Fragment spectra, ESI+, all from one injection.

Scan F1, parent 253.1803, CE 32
+++, >50%: 197.118 [C11H17O3+ (loss of C4H8)]
++, 15-50%: 253.182 [C15H25O3+ precursor], 179.108 [C11H15O2+ (loss of C4H10O)], 141.055 [C7H9O3+], 98.984, 84.960
+, <15%: 238.947, 221.154, 206.927, 175.006, 163.008, 151.110, 137.096, 133.995, 123.044 [C7H7O2+], 99.080, 99.045, 97.029 [C5H5O2+], 95.086, 72.077, 57.071 [C4H9+]
ID: C15H25O3+; most likely C15H24O3 as [M+H]+. No structure assigned. Estimated probability 0.90. The spectrum may be mixed. Observed at 800 s.
Chance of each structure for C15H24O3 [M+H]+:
- 9% 5,7-ditert-butyl-8-oxabicyclo[3.2.1]octane-3,6-dione, CC(C)(C)C1C(=O)C2(C(C)(C)C)CC(=O)CC1O2
- 4% CC(C)(C)CC(=O)C=CC=CC(=O)OC(C)(C)C (in silico)
- 87% not listed

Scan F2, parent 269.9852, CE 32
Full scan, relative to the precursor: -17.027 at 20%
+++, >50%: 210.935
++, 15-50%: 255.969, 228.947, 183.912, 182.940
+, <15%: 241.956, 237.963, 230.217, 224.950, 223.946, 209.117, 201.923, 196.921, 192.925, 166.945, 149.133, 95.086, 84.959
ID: Likely inorganic or metal-containing ion. Estimated probability 0.80. Observed at 800 s.

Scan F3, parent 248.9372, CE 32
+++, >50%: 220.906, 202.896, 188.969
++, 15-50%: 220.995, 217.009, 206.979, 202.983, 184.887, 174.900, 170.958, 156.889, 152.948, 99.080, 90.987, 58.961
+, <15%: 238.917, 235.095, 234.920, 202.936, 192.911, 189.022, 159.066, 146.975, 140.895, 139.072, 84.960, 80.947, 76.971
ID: Likely inorganic or metal-containing ion. Estimated probability 0.80. The spectrum may be mixed. Observed at 800 s.

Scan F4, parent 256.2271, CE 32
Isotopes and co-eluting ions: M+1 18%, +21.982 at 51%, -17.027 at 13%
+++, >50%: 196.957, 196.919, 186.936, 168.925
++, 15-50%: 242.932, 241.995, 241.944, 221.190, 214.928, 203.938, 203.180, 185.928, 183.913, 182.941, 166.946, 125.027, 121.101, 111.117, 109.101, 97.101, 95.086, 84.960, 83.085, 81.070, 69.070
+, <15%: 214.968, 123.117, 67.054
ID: Tentative composition C15H30NO2+. Some main peaks are unassigned, so the spectrum may be mixed. Observed at 801 s.

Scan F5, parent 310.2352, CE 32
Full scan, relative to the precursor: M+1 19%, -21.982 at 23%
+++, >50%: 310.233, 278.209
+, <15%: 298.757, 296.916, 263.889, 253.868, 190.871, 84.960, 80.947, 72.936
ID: Mass differences fit CH4O to 278.209. Ranked ion formulas (unconfirmed): C16H33NNaO3+ (39% of fragment height). Observed at 801 s.

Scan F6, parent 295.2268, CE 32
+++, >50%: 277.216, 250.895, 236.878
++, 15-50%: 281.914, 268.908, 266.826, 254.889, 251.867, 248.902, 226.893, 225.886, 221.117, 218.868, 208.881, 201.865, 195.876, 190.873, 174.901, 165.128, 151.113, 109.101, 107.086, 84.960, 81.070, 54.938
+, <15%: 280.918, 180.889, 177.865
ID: Tentatively the lipid FA 18:2;O2 (C18H32O4, [M+H-H2O]+). Some main peaks are unassigned, so the spectrum may be mixed. The spectrum may be mixed. Observed at 801 s.

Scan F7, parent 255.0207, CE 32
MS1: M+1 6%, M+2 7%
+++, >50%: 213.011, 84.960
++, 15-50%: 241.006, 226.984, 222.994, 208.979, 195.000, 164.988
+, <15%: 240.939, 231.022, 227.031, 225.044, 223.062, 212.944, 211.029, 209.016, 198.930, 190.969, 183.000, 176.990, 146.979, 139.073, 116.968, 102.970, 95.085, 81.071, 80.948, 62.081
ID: Reads as calcium adduct ion (CaC6H15O6S+). Estimated probability 0.57. Observed at 801 s.

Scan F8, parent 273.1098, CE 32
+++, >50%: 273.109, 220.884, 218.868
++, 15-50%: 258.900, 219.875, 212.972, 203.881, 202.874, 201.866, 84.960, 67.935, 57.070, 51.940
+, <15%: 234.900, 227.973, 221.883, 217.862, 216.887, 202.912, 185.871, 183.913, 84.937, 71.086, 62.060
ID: Likely inorganic or metal-containing ion. Estimated probability 0.80. The spectrum may be mixed. Observed at 802 s.

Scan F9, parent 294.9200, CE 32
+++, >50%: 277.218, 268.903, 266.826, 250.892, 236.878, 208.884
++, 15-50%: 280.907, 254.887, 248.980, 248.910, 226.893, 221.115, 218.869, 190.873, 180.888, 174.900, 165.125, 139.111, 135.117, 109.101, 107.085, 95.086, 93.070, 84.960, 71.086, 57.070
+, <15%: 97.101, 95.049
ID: Likely inorganic or metal-containing ion. This scan alone may not settle the call. Estimated probability 0.78. The spectrum may be mixed. Observed at 802 s.

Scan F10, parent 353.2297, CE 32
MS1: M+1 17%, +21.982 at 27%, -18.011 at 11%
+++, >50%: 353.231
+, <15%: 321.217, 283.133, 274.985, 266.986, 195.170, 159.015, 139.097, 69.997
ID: Tentative composition C18H34NaO5+. This scan alone may not settle the call. Observed at 803 s.

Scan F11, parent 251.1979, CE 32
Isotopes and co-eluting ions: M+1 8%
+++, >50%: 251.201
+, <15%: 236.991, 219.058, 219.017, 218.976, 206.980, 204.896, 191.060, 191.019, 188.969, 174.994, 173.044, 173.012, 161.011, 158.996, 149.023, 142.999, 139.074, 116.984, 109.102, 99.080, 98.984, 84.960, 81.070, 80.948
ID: No confident match or formula. Observed at 803 s.

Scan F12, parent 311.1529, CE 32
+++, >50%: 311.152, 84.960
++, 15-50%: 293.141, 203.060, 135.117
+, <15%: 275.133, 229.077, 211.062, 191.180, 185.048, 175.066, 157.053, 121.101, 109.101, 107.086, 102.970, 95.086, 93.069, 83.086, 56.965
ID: Fragments with one fitting formula: 135.117 C10H15+, 121.101 C9H13+, 107.086 C8H11+. The spectrum may be mixed. Observed at 803 s.

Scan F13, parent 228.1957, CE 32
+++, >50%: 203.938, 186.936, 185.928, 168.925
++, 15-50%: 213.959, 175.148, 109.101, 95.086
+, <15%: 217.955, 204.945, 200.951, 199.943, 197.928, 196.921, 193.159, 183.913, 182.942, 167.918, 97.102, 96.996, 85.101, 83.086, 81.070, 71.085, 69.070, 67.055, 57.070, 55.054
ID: Ion formula C13H26NO2+; adduct and structure open. This scan alone may not settle the call. Some main peaks are unassigned, so the spectrum may be mixed. The spectrum may be mixed. Observed at 803 s.

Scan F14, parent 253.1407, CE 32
+++, >50%: 197.117 [C11H17O3+ (loss of CH5NaO)]
++, 15-50%: 179.109, 141.055 [C7H9O3+], 98.984, 84.960
+, <15%: 238.945, 224.935, 221.152, 206.926, 197.076, 175.006, 163.005, 123.043, 118.981, 99.080 [C6H11O+], 97.028 [C5H5O2+], 95.085 [C7H11+], 57.070 [C4H9+]
ID: Tentative composition C12H22NaO4+. The call may need more than this one scan. Estimated probability 0.51. The spectrum may be mixed. Observed at 803 s.

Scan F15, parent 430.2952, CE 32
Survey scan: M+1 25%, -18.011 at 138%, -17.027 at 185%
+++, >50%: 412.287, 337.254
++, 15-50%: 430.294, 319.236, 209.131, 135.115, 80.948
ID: Ion formula C26H40NO4+; adduct and structure open. This scan alone may not settle the call. Observed at 803 s.

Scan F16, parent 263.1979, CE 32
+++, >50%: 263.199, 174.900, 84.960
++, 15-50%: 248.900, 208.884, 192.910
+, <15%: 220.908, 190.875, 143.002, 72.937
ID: Ion formula C15H28NaO2+; adduct and structure open. Another ion of the same compound would help confirm this. Some main peaks are unassigned, so the spectrum may be mixed. The spectrum may be mixed. Observed at 804 s.

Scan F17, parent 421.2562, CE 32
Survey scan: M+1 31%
+++, >50%: 359.256 [C21H36NaO3+ (loss of CH2O3)]
+, <15%: 375.113, 212.949
ID: Tentative composition C22H38NaO6+. Estimated probability 0.62. Observed at 804 s.

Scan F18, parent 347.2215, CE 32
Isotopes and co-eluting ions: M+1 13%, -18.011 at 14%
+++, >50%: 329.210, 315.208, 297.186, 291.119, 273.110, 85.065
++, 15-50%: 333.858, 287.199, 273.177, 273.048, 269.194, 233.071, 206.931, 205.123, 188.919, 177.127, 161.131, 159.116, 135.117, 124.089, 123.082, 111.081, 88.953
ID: Tentative composition C21H31O4+. Observed at 804 s.

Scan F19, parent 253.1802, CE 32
+++, >50%: 197.118 [C11H17O3+ (loss of C4H8)]
++, 15-50%: 253.182 [C15H25O3+ precursor], 179.107 [C11H15O2+ (loss of C4H10O)], 141.055 [C7H9O3+], 98.984, 84.960
+, <15%: 240.938, 238.945, 238.873, 221.153 [C14H21O2+ (loss of CH4O)], 221.010, 208.981, 206.929, 188.921, 175.006, 163.007, 151.112 [C10H15O+], 135.116, 123.043 [C7H7O2+], 107.086, 99.081 [C6H11O+], 97.028 [C5H5O2+], 95.087, 80.947, 57.070 [C4H9+]
ID: Tentative composition C15H25O3+. Estimated probability 0.66. The spectrum may be mixed. Observed at 804 s.

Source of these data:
Organism: Homo sapiens
Acquired on: Thermo Q Exactive HF-X Orbitrap
Sample metadata: birth outcome: Live birth; clinical group: normal semen quality; material: seminal plasma; chromatography: Reversed phase; Acquity UPLC HSS T3 C18 (100 x 2.1mm, 1.8um); seminal quality: NSQ
Project: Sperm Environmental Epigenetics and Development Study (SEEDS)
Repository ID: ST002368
